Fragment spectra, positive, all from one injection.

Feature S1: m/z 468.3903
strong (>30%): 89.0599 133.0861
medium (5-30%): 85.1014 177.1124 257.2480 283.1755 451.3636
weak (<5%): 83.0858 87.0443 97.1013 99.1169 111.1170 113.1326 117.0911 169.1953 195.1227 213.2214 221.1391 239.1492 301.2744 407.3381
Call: Ion C24H54NO7+, likely [M+NH4]+ of C24H50O7; structure open. Likely class: Organooxygen compounds. Retention 6.0 min.
Annotated peaks: m/z 451.3636 C24H51O7+ loss of NH3; m/z 283.1755 C12H27O7+; m/z 257.2480 C16H33O2+; m/z 85.1014 C6H13+
Ranked candidates for C24H50O7 [M+NH4]+: Hexaethylene glycol monododecyl ether, CCCCCCCCCCCCOCCOCCOCCOCCOCCOCCO: 0.38; CCCCCCCCCCC(C)OCCOCCOCCOCCOCCOCCO (in silico): 0.05; other: 0.57

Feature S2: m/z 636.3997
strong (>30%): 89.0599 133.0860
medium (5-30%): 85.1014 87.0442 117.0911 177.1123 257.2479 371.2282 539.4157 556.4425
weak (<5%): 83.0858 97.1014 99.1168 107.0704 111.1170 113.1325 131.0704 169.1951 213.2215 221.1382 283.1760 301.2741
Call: [M+NH4]+ of C28H58O12S; probably CCCCCCCCCCCCOCCOCCOCCOCCOCCOCCOCCOCCOS(=O)(=O)O or a near isomer. Likely class: Organic sulfuric acids and derivatives. Retention 6.0 min.
Annotated peaks: m/z 539.4157 C28H59O9+ loss of H3NO3S; m/z 371.2282 C16H35O9+; m/z 301.2741 C18H37O3+; m/z 257.2479 C16H33O2+; m/z 177.1123 C8H17O4+; m/z 133.0860 C6H13O3+; m/z 117.0911 C6H13O2+; m/z 89.0599 C4H9O2+; m/z 87.0442 C4H7O2+; m/z 85.1014 C6H13+
Ranked candidates for C28H58O12S [M+NH4]+: CCCCCCCCCCCCOCCOCCOCCOCCOCCOCCOCCOCCOS(=O)(=O)O: 0.72; other: 0.28

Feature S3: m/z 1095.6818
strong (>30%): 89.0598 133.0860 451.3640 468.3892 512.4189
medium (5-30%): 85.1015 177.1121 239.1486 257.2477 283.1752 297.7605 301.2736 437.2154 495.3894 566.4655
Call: Fragments with one fitting formula: 89.0598 C4H9O2+, 85.1015 C6H13+. Often a marker: 89.0598 (polyethylene glycol unit); isomers are possible. Retention 6.0 min.

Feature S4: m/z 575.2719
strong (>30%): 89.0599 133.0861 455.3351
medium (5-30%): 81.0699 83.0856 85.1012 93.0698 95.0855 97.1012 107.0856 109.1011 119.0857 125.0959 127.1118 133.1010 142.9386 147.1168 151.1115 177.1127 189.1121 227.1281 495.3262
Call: Ranked ion formulas (unconfirmed): C28H47O8S2+ (92% of fragment height). Assuming C28H47O8S2+: fragment formulas: 455.3351 C26H47O6+, 227.1281 C12H19O4+, 189.1121 C9H17O4+, 151.1115 C10H15O+, 147.1168 C11H15+, 133.1010 C10H13+, 127.1118 C8H15O+, 119.0857 C9H11+, 109.1011 C8H13+, 107.0856 C8H11+, 97.1012 C7H13+, 95.0855 C7H11+, 93.0698 C7H9+, 85.1012 C6H13+, 83.0856 C6H11+, 81.0699 C6H9+. Retention 6.0 min.

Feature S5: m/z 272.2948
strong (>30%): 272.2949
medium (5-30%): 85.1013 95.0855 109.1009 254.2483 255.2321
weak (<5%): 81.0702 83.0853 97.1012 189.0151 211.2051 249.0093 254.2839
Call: Tentative composition C17H38NO+. Retention 6.0 min.
Annotated peaks: m/z 272.2949 precursor; m/z 254.2839 C17H36N+ loss of H2O; m/z 109.1009 C8H13+; m/z 97.1012 C7H13+; m/z 95.0855 C7H11+; m/z 85.1013 C6H13+; m/z 83.0853 C6H11+; m/z 81.0702 C6H9+

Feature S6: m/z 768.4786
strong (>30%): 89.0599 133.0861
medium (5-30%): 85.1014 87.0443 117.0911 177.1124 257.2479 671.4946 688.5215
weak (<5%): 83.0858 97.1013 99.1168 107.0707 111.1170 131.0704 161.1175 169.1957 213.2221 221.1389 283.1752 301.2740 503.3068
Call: Ion C34H74NO15S+, likely [M+NH4]+ of C34H70O15S; structure open. Retention 6.1 min.
Annotated peaks: m/z 671.4946 C34H71O12+ loss of H3NO3S; m/z 301.2740 C18H37O3+; m/z 257.2479 C16H33O2+; m/z 177.1124 C8H17O4+; m/z 133.0861 C6H13O3+; m/z 117.0911 C6H13O2+; m/z 89.0599 C4H9O2+; m/z 87.0443 C4H7O2+; m/z 85.1014 C6H13+
Ranked candidates for C34H70O15S [M+NH4]+: CCCCCCCCCCCCOCCOCCOCCOCCOCCOCCOCCOCCOCCOCCOCCOS(=O)(=O)O: 0.47; other: 0.53

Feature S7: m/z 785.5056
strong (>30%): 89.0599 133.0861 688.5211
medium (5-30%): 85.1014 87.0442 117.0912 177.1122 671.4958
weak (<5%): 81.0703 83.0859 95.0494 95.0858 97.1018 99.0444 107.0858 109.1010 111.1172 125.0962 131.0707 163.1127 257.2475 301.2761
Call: Tentative composition C34H77N2O15S+. This ion alone may not settle the call. Retention 6.1 min.
Annotated peaks: m/z 177.1122 C8H17O4+; m/z 133.0861 C6H13O3+; m/z 117.0912 C6H13O2+; m/z 89.0599 C4H9O2+; m/z 87.0442 C4H7O2+; m/z 85.1014 C6H13+; m/z 81.0703 C6H9+

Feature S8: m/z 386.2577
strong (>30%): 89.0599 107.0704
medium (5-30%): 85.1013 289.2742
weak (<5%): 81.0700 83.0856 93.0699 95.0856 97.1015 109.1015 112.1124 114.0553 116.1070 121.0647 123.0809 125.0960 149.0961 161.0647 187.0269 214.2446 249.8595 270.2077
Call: [M+NH4]+ of C17H36O6S; probably 2-(2-tridecoxyethoxy)ethyl hydrogen sulfate, CCCCCCCCCCCCCOCCOCCOS(=O)(=O)O or a near isomer. Likely class: Organic sulfuric acids and derivatives. Retention 6.1 min.
Annotated peaks: m/z 289.2742 C17H37O3+ loss of H3NO3S; m/z 149.0961 C10H13O+; m/z 107.0704 C4H11O3+; m/z 89.0599 C4H9O2+; m/z 85.1013 C6H13+
Ranked candidates for C17H36O6S [M+NH4]+: 2-(2-tridecoxyethoxy)ethyl hydrogen sulfate, CCCCCCCCCCCCCOCCOCCOS(=O)(=O)O: 0.70; other: 0.30

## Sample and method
Organism listed for the study: Homo sapiens
MS platform: Q Exactive
Sample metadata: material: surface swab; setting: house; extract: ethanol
Title: Homechem LCMS data
